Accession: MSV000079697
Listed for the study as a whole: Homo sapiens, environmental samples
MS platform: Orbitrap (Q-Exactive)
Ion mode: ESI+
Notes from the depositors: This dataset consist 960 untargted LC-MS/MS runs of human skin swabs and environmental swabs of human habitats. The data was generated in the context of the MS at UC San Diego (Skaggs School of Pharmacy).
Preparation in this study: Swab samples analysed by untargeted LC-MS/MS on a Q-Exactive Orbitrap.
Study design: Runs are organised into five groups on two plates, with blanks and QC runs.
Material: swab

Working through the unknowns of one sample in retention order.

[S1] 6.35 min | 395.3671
89.060 100
395.367 85 C29H47+ precursor
133.088 54
145.101 46 C11H13+
81.070 41 C6H9+
159.117 40 C12H15+
85.102 38 C6H13+
379.305 37
147.117 26 C11H15+
133.103 26
95.086 25 C7H11+
239.149 22
105.070 16 C8H9+
107.086 16 C8H11+
177.112 14
109.101 13 C8H13+
173.132 13 C13H17+
131.085 12 C10H11+
83.086 12 C6H11+
123.117 11 C9H15+
97.102 11 C7H13+
91.056 10
Annotation: Likely formula C29H50O2 ([M+H-2H2O]+, ion C29H47+). Estimated probability 0.78.

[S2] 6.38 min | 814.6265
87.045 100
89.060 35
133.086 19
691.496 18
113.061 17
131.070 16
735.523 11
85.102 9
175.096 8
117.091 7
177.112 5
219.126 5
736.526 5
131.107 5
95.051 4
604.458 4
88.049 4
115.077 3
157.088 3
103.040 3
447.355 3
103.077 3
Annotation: Low-mass fragments fit 89.060 C4H9O2+, 87.045 C4H7O2+, 85.102 C6H13+. No formula scored well. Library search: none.

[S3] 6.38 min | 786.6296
87.045 100 C4H7O2+
89.060 55
131.070 39 C6H11O3+
175.096 24 C8H15O4+
103.076 22 C5H11O2+
85.102 21 C6H13+
133.086 20
117.091 14 C6H13O2+
691.495 13
147.102 8 C7H15O3+
177.112 7
219.122 7 C10H19O5+
786.630 5 C41H88NO12+ precursor
229.216 4 C14H29O2+
447.346 4
88.048 4
115.076 4 C6H11O2+
379.306 4
393.320 4
243.232 3
335.279 3
195.123 3
Annotation: Ion formula probably C41H88NO12+. This scan alone may not settle the call. Estimated probability 0.61.

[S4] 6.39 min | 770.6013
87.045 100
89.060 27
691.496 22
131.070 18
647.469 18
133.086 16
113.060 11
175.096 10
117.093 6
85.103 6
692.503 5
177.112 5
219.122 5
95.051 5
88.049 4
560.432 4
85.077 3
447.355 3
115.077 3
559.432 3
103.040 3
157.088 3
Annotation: Low-mass fragments fit 89.060 C4H9O2+, 87.045 C4H7O2+. No formula scored well. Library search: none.

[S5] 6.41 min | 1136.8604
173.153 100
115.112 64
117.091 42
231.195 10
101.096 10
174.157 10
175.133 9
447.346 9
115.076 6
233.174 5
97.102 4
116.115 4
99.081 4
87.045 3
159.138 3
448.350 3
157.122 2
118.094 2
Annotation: Low-mass fragments fit 117.091 C6H13O2+, 115.112 C7H15O+, 115.076 C6H11O2+, 101.096 C6H13O+. No formula scored well. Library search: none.

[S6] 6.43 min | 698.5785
87.045 100 C4H7O2+
89.060 55
131.070 50 C6H11O3+
103.076 27 C5H11O2+
85.102 21 C6H13+
175.096 20 C8H15O4+
133.086 17
147.101 8 C7H15O3+
107.072 7
151.098 7
219.122 7 C10H19O5+
177.113 6
117.091 5 C6H13O2+
349.295 5 C19H41O5+
195.122 5 C8H19O5+
88.049 5
335.279 5 C18H39O5+
132.074 4
229.217 4 C14H29O2+
291.253 4
99.118 3
305.273 3
Annotation: Likely formula C37H76O10 ([M+NH4]+, ion C37H80NO10+). This scan alone may not settle the call. Estimated probability 0.71.
Chance of each structure for C37H76O10 [M+NH4]+: CCCCCCCCCCOCC(C)OCC(C)OCC(C)OCC(C)OCC(C)OCC(C)OCC(C)OCC(C)OCC(C)O (in silico) 12%; other 88%

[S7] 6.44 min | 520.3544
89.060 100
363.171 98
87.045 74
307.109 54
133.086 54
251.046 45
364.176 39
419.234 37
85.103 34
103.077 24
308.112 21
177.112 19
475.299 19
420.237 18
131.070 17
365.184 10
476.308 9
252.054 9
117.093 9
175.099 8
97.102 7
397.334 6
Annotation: Ion formula probably C30H51NO4P+.

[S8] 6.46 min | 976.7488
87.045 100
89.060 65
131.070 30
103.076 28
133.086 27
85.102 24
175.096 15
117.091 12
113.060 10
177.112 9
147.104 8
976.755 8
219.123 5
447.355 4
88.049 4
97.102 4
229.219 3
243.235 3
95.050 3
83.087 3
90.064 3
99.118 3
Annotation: Low-mass fragments fit 117.091 C6H13O2+, 113.060 C6H9O2+, 103.076 C5H11O2+, 89.060 C4H9O2+, 87.045 C4H7O2+, 85.102 C6H13+. No formula scored well. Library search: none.
